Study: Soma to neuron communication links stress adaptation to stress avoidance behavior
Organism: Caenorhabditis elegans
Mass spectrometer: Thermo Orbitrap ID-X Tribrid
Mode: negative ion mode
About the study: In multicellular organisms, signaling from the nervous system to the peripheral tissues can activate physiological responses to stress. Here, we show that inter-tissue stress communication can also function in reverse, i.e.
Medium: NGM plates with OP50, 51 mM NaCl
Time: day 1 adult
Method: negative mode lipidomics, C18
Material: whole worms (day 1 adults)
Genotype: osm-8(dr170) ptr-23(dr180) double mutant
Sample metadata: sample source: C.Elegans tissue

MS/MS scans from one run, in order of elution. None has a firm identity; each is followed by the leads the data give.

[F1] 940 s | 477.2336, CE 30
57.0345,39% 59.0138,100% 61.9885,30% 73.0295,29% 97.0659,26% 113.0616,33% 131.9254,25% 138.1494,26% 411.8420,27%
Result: Tentative composition C22H37O11-. Confidence 0.68.
Annotated peaks: 113.0616: C6H9O2-; 97.0659: C6H9O-; 73.0295: C3H5O2-; 59.0138: C2H3O2-; 57.0345: C3H5O-

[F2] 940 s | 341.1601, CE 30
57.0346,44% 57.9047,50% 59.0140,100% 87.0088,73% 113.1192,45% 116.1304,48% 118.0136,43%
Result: Tentative composition C17H25O7-. Confidence 0.65. The spectrum may be mixed.
Annotated peaks: 87.0088: C3H3O3-; 59.0140: C2H3O2-; 57.0346: C3H5O-

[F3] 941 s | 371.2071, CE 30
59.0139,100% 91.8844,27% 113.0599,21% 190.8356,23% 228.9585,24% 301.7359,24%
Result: Tentative composition C19H31O7-. Confidence 0.72. The spectrum may be mixed.
Annotated peaks: 113.0599: C6H9O2-; 59.0139: C2H3O2-

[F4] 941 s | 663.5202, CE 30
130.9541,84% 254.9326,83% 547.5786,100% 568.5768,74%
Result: Reads as inorganic or metal-containing ion. Confidence 0.65.

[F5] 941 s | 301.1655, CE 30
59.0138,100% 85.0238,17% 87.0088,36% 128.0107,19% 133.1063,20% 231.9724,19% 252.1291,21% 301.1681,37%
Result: Tentative composition C15H25O6-. Confidence 0.82. The spectrum may be mixed.
Annotated peaks: 301.1681: precursor; 128.0107: C5H4O4-•; 87.0088: C3H3O3-; 59.0138: C2H3O2-

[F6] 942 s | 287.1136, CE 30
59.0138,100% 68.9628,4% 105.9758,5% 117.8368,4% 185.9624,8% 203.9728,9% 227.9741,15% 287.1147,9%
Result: Ranked ion formulas (unconfirmed): C13H19O7- (score 0.31, explains 38%). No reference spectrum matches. The spectrum may be mixed.

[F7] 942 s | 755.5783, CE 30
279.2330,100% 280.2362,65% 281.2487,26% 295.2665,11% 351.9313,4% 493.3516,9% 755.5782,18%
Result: Probably PE O-38:3, C43H82NO7P, as [M-H]-. The selected precursor is its M+1 isotope peak. Confidence 0.85.

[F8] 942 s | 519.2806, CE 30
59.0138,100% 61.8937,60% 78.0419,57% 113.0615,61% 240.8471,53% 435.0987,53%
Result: Tentative composition C25H43O11-. Another ion of the same compound would help confirm this. Some main peaks are unassigned, so the spectrum may be mixed.

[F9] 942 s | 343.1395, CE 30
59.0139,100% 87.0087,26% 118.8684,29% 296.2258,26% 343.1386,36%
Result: Tentative composition C16H23O8-. Confidence 0.82. The spectrum may be mixed.
Annotated peaks: 343.1386: precursor; 87.0087: C3H3O3-; 59.0139: C2H3O2-

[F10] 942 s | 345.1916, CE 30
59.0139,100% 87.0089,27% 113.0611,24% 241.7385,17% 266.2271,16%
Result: Tentative composition C17H29O7-. Confidence 0.68. The spectrum may be mixed.
Annotated peaks: 113.0611: C6H9O2-; 87.0089: C3H3O3-; 59.0139: C2H3O2-

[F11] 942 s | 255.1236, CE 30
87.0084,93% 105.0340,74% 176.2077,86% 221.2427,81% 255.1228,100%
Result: The ion is C13H19O5-. A better scan would help confirm this. Confidence 0.93. The spectrum may be mixed.
Annotated peaks: 255.1228: precursor; 105.0340: C7H5O-; 87.0084: C3H3O3-

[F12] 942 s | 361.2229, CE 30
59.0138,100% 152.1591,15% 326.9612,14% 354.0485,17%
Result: Tentative composition C18H33O7-. Confidence 0.86. The spectrum may be mixed.
Annotated peaks: 59.0138: C2H3O2-

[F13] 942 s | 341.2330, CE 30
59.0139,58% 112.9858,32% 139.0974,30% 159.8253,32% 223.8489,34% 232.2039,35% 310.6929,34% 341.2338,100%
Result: Tentative composition C19H33O5-. The spectrum may be mixed.

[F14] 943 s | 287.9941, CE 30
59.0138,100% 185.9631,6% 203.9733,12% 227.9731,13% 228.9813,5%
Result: Losses from the precursor: C2H4O2 to 227.9731. Ranked ion formulas (unconfirmed): C8H8N3O5P2- (score 0.66, explains 95%); C6H11NO8PS- (score 0.20, explains 90%). If right, neutral C8H9N3O5P2, [M-H]-. Assuming C8H8N3O5P2-: main product ions: 227.9731 C6H4N3O3P2-, 203.9733 C4H4N3O3P2-, 59.0138 C2H3O2-. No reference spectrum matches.

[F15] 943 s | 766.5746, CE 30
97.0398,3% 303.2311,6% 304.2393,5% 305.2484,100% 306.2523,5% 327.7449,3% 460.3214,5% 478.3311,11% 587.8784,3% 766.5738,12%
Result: Likely formula C44H82NO7P ([M-H]-, ion C44H81NO7P-). Confidence 0.97.
Annotated peaks: 766.5738: precursor; 478.3311: C24H49NO6P-; 305.2484: C20H33O2-
